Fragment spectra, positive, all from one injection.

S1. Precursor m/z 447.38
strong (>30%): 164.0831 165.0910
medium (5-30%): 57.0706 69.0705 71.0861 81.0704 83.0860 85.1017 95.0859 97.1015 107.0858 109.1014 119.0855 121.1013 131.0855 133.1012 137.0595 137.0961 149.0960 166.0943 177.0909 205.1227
By mass alone: 149.0960 C10H13O+, 137.0961 C9H13O+, 131.0855 C10H11+, 119.0855 C9H11+, 109.1014 C8H13+, 107.0858 C8H11+, 97.1015 C7H13+, 95.0859 C7H11+, 85.1017 C6H13+, 83.0860 C6H11+, 81.0704 C6H9+. Eluted at 8.2 min.

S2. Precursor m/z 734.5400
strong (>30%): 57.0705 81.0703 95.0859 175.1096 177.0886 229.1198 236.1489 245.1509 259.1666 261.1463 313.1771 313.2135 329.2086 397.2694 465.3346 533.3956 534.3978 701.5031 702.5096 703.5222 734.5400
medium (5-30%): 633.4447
By mass alone: 95.0859 C7H11+, 81.0703 C6H9+. Eluted at 8.2 min.

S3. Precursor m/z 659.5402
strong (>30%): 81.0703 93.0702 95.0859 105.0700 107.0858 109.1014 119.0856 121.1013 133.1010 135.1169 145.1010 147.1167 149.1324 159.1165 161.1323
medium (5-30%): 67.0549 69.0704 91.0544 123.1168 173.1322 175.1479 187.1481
By mass alone: 173.1322 C13H17+, 149.1324 C11H17+, 119.0856 C9H11+, 109.1014 C8H13+, 107.0858 C8H11+, 105.0700 C8H9+, 95.0859 C7H11+, 93.0702 C7H9+, 91.0544 C7H7+, 81.0703 C6H9+, 69.0704 C5H9+. Commonly read as 91.0544 (benzyl or tropylium), though other structures fit. Eluted at 8.2 min.

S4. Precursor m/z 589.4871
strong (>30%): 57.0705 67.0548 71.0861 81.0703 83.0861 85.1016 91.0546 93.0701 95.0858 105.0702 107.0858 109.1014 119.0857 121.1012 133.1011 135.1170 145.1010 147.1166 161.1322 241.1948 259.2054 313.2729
By mass alone: 119.0857 C9H11+, 109.1014 C8H13+, 107.0858 C8H11+, 105.0702 C8H9+, 95.0858 C7H11+, 93.0701 C7H9+, 91.0546 C7H7+, 85.1016 C6H13+, 83.0861 C6H11+, 81.0703 C6H9+. Commonly read as 91.0546 (benzyl or tropylium), though other structures fit. Eluted at 8.2 min.

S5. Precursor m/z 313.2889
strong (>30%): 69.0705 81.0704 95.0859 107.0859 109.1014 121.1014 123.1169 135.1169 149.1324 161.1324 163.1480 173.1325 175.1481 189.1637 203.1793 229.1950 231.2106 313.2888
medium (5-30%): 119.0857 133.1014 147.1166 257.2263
By mass alone: 173.1325 C13H17+, 163.1480 C12H19+, 149.1324 C11H17+, 119.0857 C9H11+, 109.1014 C8H13+, 107.0859 C8H11+, 95.0859 C7H11+, 81.0704 C6H9+. Eluted at 8.2 min.

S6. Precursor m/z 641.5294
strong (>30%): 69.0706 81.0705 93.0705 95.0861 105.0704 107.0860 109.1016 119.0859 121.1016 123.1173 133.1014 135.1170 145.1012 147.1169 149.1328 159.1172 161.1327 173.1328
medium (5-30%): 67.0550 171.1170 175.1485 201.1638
By mass alone: 173.1328 C13H17+, 171.1170 C13H15+, 149.1328 C11H17+, 119.0859 C9H11+, 109.1016 C8H13+, 107.0860 C8H11+, 105.0704 C8H9+, 95.0861 C7H11+. Eluted at 8.2 min.

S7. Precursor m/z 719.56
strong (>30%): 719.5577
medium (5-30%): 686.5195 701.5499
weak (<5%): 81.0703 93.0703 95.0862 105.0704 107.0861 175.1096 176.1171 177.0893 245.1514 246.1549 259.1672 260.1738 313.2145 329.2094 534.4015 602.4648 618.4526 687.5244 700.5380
By mass alone: 107.0861 C8H11+, 105.0704 C8H9+, 93.0703 C7H9+, 81.0703 C6H9+. Eluted at 8.3 min.

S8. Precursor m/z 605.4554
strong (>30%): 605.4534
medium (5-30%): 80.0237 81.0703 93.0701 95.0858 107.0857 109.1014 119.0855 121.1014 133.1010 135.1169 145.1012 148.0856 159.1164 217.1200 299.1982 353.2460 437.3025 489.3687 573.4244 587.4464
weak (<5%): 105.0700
By mass alone: 119.0855 C9H11+, 109.1014 C8H13+, 107.0857 C8H11+, 105.0700 C8H9+, 95.0858 C7H11+, 93.0701 C7H9+, 81.0703 C6H9+. Eluted at 8.3 min.

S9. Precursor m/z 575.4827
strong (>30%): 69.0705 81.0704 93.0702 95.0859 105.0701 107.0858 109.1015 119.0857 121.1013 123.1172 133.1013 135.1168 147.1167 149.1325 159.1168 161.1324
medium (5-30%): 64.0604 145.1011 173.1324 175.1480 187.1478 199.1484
By mass alone: 173.1324 C13H17+, 149.1325 C11H17+, 119.0857 C9H11+, 109.1015 C8H13+, 107.0858 C8H11+, 105.0701 C8H9+, 95.0859 C7H11+, 93.0702 C7H9+, 81.0704 C6H9+. Eluted at 8.3 min.

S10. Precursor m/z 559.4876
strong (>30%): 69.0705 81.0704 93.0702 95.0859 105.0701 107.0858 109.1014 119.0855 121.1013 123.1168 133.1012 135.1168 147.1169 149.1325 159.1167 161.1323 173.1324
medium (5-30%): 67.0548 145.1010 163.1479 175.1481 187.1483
By mass alone: 173.1324 C13H17+, 163.1479 C12H19+, 149.1325 C11H17+, 119.0855 C9H11+, 109.1014 C8H13+, 107.0858 C8H11+, 105.0701 C8H9+, 95.0859 C7H11+, 93.0702 C7H9+, 81.0704 C6H9+. Eluted at 8.3 min.

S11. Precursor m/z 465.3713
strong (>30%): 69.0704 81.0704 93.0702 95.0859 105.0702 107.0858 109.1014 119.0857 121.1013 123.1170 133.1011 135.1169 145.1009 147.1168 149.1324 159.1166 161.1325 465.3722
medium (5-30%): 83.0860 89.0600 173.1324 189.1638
By mass alone: 173.1324 C13H17+, 149.1324 C11H17+, 119.0857 C9H11+, 109.1014 C8H13+, 107.0858 C8H11+, 105.0702 C8H9+, 95.0859 C7H11+, 93.0702 C7H9+, 89.0600 C4H9O2+, 83.0860 C6H11+, 81.0704 C6H9+, 69.0704 C5H9+. Commonly read as 89.0600 (polyethylene glycol unit), though other structures fit. Eluted at 8.3 min.

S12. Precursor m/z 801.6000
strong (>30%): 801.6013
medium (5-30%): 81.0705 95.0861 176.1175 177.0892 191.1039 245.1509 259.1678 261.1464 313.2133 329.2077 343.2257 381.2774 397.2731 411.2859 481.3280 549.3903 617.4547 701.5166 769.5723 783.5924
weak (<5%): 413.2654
By mass alone: 95.0861 C7H11+. Eluted at 8.3 min.

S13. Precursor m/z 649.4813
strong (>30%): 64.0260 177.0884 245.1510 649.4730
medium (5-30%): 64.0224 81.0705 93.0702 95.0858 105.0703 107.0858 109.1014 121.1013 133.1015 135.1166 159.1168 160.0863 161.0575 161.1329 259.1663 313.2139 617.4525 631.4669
By mass alone: 109.1014 C8H13+, 107.0858 C8H11+, 105.0703 C8H9+, 95.0858 C7H11+, 93.0702 C7H9+. Eluted at 8.3 min.

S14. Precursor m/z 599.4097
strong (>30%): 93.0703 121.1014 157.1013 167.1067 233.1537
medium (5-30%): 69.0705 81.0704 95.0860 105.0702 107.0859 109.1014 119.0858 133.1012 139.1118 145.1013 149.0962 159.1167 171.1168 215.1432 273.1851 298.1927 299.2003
By mass alone: 171.1168 C13H15+, 157.1013 C12H13+, 149.0962 C10H13O+, 139.1118 C9H15O+, 119.0858 C9H11+, 109.1014 C8H13+, 107.0859 C8H11+, 105.0702 C8H9+, 95.0860 C7H11+, 93.0703 C7H9+, 81.0704 C6H9+. Eluted at 8.4 min.

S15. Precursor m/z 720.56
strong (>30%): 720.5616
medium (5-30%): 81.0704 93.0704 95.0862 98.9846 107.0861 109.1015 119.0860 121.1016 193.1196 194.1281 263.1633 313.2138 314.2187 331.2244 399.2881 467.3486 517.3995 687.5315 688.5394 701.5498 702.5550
By mass alone: 119.0860 C9H11+, 109.1015 C8H13+, 107.0861 C8H11+, 93.0704 C7H9+. Eluted at 8.4 min.

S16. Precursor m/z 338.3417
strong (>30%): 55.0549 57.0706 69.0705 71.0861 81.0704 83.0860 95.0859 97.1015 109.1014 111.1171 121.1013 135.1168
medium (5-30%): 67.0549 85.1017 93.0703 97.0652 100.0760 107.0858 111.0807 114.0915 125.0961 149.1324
By mass alone: 125.0961 C8H13O+, 114.0915 C6H12NO+, 111.1171 C8H15+, 111.0807 C7H11O+, 109.1014 C8H13+, 107.0858 C8H11+, 100.0760 C5H10NO+, 97.1015 C7H13+, 97.0652 C6H9O+, 95.0859 C7H11+, 93.0703 C7H9+, 85.1017 C6H13+, 83.0860 C6H11+, 81.0704 C6H9+. Eluted at 8.4 min.

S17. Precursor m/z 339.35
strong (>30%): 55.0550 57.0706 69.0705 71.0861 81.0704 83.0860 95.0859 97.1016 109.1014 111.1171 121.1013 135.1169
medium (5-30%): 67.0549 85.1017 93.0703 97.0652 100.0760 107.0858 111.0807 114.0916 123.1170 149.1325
By mass alone: 114.0916 C6H12NO+, 111.1171 C8H15+, 111.0807 C7H11O+, 109.1014 C8H13+, 107.0858 C8H11+, 100.0760 C5H10NO+, 97.1016 C7H13+, 97.0652 C6H9O+, 95.0859 C7H11+, 93.0703 C7H9+, 85.1017 C6H13+, 83.0860 C6H11+, 81.0704 C6H9+. Eluted at 8.4 min.

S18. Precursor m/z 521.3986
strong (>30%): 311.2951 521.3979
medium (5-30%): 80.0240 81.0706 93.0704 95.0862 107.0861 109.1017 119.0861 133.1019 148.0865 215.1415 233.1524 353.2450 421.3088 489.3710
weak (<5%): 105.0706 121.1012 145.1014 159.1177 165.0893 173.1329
By mass alone: 173.1329 C13H17+, 119.0861 C9H11+, 109.1017 C8H13+, 93.0704 C7H9+, 80.0240 C3H2N3+. Eluted at 8.4 min.

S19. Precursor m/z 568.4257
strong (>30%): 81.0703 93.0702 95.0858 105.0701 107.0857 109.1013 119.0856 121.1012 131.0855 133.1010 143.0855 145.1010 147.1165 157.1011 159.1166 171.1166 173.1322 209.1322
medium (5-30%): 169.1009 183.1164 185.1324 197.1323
By mass alone: 173.1322 C13H17+, 171.1166 C13H15+, 169.1009 C13H13+, 157.1011 C12H13+, 143.0855 C11H11+, 131.0855 C10H11+, 119.0856 C9H11+, 109.1013 C8H13+, 107.0857 C8H11+, 105.0701 C8H9+, 95.0858 C7H11+, 93.0702 C7H9+, 81.0703 C6H9+. Eluted at 8.4 min.

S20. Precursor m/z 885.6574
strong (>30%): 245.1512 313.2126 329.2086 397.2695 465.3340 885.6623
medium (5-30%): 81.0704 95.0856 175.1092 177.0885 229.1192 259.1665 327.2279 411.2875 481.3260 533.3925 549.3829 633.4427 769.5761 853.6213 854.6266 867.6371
By mass alone: 95.0856 C7H11+, 81.0704 C6H9+. Eluted at 8.4 min.

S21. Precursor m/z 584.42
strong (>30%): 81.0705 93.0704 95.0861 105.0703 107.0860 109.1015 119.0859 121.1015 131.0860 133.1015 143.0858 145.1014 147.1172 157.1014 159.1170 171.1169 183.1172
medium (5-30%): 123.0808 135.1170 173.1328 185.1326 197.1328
By mass alone: 173.1328 C13H17+, 171.1169 C13H15+, 157.1014 C12H13+, 143.0858 C11H11+, 131.0860 C10H11+, 123.0808 C8H11O+, 119.0859 C9H11+, 109.1015 C8H13+, 107.0860 C8H11+, 105.0703 C8H9+, 93.0704 C7H9+. Eluted at 8.5 min.

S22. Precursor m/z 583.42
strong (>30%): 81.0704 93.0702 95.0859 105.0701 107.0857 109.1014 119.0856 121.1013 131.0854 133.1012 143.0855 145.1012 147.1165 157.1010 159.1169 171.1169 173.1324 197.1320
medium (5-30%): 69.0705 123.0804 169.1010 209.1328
By mass alone: 173.1324 C13H17+, 171.1169 C13H15+, 169.1010 C13H13+, 157.1010 C12H13+, 143.0855 C11H11+, 131.0854 C10H11+, 123.0804 C8H11O+, 119.0856 C9H11+, 109.1014 C8H13+, 107.0857 C8H11+, 105.0701 C8H9+, 95.0859 C7H11+, 93.0702 C7H9+, 81.0704 C6H9+. Eluted at 8.5 min.

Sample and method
Organism or sample type: Euphorbiaceae
Mass spectrometer: Q-Exactive Plus
Study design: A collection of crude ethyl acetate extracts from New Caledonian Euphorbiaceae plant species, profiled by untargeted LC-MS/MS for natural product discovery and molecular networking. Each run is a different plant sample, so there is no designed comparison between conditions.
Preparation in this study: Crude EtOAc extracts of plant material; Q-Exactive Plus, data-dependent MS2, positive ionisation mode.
Run details: extract: ethyl acetate; setting: New Caledonia; method: Q-Exactive Plus, ddMS2, positive mode; material: plant crude extract
Study: New Caledonian Euphorbiaceae part1
